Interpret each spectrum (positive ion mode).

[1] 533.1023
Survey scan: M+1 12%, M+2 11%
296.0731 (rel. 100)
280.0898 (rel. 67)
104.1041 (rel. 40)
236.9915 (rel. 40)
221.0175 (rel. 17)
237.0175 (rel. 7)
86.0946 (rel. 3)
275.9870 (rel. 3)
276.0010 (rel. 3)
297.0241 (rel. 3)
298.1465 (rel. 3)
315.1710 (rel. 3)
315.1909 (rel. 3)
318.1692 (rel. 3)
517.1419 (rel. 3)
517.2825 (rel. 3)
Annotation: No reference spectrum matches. Ranked ion formulas (unconfirmed): C15H27N4O13P2+ (87% of fragment height). tR 6.4 min.

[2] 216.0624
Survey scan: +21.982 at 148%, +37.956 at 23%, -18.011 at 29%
44.0484 (rel. 100) C2H6N+ loss of C3H9O6P
98.9841 (rel. 11) H4O4P+ loss of C5H11NO2
Annotation: [M+H]+ of C5H14NO6P, probably glycerol-3-phosphoethanolamine, NCCOP(=O)(O)OCC(O)CO. Estimated probability 0.77. tR 6.4 min.
Candidates for C5H14NO6P [M+H]+, with the chance of each: glycerol-3-phosphoethanolamine, NCCOP(=O)(O)OCC(O)CO, p=77%; not listed, p=23%

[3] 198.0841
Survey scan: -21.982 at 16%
81.0327 (rel. 100) C5H5O+ loss of CH8N3NaO2
44.0484 (rel. 59) C2H6N+ loss of C4H7N2NaO3
109.0286 (rel. 41)
53.0403 (rel. 20)
153.0585 (rel. 20)
79.0476 (rel. 10)
85.0235 (rel. 10)
107.0481 (rel. 10)
110.0714 (rel. 10) C5H8N3+ loss of CH5NaO3
153.0672 (rel. 10)
Annotation: [M+Na]+ of C6H13N3O3, probably Citrulline, NC(=O)NCCCC(N)C(=O)O. This ion alone may not settle the call. Estimated probability 0.84. tR 6.4 min.

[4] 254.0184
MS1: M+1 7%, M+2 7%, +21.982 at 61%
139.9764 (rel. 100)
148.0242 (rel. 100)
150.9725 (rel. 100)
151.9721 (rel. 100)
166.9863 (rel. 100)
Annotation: The ion is C5H14KNO6P+. This ion alone may not settle the call. tR 6.4 min.

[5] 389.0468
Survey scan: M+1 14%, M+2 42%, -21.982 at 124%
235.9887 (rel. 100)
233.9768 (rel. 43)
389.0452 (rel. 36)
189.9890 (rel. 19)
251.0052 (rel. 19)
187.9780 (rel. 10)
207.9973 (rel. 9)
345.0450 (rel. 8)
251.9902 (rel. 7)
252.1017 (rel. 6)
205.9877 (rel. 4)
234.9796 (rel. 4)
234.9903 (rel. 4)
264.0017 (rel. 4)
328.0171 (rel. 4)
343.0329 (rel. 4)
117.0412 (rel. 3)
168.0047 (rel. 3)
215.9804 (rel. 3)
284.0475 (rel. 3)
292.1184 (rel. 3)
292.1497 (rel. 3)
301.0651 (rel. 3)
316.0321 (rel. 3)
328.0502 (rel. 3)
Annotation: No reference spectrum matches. Ranked ion formulas (unconfirmed): C10H15N4NaO9P+ (90% of fragment height). tR 6.4 min.

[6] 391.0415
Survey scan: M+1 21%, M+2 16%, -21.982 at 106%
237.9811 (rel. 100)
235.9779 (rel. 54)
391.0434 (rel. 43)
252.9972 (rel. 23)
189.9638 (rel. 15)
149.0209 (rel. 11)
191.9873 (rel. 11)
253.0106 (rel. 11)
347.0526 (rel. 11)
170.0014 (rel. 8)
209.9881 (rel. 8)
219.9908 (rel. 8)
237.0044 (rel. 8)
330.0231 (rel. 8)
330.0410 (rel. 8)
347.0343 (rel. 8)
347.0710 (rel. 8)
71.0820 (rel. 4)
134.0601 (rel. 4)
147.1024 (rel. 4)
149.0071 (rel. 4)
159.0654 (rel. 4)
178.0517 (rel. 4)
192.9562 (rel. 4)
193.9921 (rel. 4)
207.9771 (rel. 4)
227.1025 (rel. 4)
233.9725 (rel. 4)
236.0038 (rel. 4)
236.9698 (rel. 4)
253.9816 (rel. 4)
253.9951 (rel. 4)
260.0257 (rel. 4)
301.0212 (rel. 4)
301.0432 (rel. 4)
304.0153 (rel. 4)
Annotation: Likely inorganic or metal-containing ion. This scan alone may not settle the call. Estimated probability 0.78. tR 6.4 min.

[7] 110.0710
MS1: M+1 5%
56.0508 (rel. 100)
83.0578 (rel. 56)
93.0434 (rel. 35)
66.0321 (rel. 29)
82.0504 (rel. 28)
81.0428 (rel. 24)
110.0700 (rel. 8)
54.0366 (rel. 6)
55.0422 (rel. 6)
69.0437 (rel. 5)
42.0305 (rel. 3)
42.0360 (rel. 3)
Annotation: The ion is C5H8N3+. This scan alone may not settle the call. Some main peaks are unassigned, so the spectrum may be mixed. tR 6.4 min.

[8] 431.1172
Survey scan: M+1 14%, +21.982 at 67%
216.0631 (rel. 100) C5H15NO6P+
44.0493 (rel. 42) C2H6N+
198.0549 (rel. 33)
62.0594 (rel. 30) C2H8NO+
173.0233 (rel. 5)
171.9952 (rel. 4)
370.0124 (rel. 4)
Annotation: Ion formula probably C10H29N2O12P2+. Estimated probability 0.75. tR 6.4 min.

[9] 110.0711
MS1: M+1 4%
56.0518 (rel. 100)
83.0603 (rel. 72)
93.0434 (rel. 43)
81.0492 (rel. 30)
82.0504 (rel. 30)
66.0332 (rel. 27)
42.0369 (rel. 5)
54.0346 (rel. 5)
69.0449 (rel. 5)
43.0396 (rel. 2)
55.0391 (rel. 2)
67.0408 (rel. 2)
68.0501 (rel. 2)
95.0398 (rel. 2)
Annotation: The ion is C5H8N3+. This scan alone may not settle the call. Some main peaks are unassigned, so the spectrum may be mixed. tR 6.4 min.

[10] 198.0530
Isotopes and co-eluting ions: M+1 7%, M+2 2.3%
44.0493 (rel. 100) C2H6N+ loss of C3H7O5P
81.0340 (rel. 42) C5H5O+ loss of H8NO4P
81.0302 (rel. 28)
109.0272 (rel. 28)
53.0373 (rel. 14) C4H5+ loss of CH8NO5P
69.0274 (rel. 14)
85.0313 (rel. 14)
153.0568 (rel. 14)
Annotation: Tentatively glycerol-3-phosphoethanolamine, NCCOP(=O)(O)OCC(O)CO (C5H14NO6P, [M+H-H2O]+). This ion alone may not settle the call. Estimated probability 0.68. tR 6.4 min.

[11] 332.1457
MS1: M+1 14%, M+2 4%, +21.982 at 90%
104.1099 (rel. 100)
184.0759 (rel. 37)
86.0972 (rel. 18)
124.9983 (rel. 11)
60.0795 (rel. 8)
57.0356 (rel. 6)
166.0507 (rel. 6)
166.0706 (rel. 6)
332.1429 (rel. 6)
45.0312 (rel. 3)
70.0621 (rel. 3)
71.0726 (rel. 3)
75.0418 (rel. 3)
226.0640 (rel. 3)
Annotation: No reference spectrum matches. No formula scored well. By mass alone: 86.0972 C5H12N+, 60.0795 C3H10N+. tR 6.4 min.

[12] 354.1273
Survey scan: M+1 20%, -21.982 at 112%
295.0536 (rel. 100) C8H17NaO8P+ loss of C3H9N
104.1070 (rel. 64) C5H14NO+
251.0209 (rel. 16)
86.0998 (rel. 13)
146.9798 (rel. 6)
354.1278 (rel. 6) C11H26NNaO8P+ (precursor)
60.0774 (rel. 3)
251.0053 (rel. 3)
294.1323 (rel. 3)
Annotation: Likely formula C11H26NO8P ([M+Na]+, ion C11H26NNaO8P+). This ion alone may not settle the call. Estimated probability 0.78. tR 6.4 min.

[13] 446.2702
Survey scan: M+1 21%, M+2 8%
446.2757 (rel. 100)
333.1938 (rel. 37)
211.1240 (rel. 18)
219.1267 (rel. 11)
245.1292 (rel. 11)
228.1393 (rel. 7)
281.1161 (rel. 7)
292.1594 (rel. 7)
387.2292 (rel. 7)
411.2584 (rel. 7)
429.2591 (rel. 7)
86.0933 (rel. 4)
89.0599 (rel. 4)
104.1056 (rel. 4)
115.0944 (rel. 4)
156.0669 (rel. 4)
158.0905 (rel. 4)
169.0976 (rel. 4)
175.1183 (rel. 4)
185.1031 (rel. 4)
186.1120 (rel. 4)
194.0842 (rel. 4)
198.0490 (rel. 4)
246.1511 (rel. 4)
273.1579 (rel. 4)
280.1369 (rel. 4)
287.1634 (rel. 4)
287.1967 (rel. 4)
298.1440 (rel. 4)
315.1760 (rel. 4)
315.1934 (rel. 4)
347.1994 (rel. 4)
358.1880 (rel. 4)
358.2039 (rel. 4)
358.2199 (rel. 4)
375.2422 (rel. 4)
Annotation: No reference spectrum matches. No formula scored well. By mass alone: 104.1056 C5H14NO+, 89.0599 C4H9O2+. tR 6.4 min.

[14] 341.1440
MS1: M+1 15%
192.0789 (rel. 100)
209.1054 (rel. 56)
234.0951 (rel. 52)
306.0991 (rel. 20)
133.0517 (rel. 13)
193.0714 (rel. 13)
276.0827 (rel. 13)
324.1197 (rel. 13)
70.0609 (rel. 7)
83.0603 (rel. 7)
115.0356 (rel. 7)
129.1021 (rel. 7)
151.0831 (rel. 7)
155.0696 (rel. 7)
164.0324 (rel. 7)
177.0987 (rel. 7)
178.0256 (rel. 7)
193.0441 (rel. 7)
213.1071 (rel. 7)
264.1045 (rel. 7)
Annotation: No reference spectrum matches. Ranked ion formulas (unconfirmed): C14H21N4O6+ (87% of fragment height). Precursor loses NH3 to 324.1197. By mass alone: 83.0603 C4H7N2+. tR 6.4 min.

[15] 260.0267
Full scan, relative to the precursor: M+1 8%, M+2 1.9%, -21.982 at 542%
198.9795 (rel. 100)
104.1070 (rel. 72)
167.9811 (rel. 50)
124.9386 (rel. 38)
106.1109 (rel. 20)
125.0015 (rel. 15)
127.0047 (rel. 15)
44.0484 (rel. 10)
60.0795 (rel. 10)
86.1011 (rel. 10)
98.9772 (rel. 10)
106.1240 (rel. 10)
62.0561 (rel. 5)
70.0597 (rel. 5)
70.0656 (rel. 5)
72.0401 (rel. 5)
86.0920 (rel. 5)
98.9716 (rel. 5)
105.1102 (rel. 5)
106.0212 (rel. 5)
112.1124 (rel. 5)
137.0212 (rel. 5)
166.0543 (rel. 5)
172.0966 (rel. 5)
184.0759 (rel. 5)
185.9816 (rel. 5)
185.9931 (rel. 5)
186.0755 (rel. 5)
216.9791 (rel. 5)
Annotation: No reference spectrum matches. No formula scored well. By mass alone: 44.0484 C2H6N+. tR 6.4 min.

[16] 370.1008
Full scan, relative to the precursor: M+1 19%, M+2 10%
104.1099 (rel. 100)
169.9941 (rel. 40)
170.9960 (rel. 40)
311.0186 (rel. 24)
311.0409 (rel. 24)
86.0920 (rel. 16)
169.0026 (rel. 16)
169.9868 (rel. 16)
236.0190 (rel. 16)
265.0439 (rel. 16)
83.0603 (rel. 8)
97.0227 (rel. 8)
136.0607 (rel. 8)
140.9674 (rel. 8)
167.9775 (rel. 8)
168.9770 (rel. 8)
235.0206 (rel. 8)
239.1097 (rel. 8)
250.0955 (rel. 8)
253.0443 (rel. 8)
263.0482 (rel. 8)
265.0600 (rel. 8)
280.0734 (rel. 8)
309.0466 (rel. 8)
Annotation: Ion formula probably C11H26KNO8P+. This ion alone may not settle the call. Some main peaks are unassigned, so the spectrum may be mixed. tR 6.5 min.

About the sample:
Organism or sample type: Homo sapiens
Acquired on: ABI Sciex 6600 TripleTOF
Study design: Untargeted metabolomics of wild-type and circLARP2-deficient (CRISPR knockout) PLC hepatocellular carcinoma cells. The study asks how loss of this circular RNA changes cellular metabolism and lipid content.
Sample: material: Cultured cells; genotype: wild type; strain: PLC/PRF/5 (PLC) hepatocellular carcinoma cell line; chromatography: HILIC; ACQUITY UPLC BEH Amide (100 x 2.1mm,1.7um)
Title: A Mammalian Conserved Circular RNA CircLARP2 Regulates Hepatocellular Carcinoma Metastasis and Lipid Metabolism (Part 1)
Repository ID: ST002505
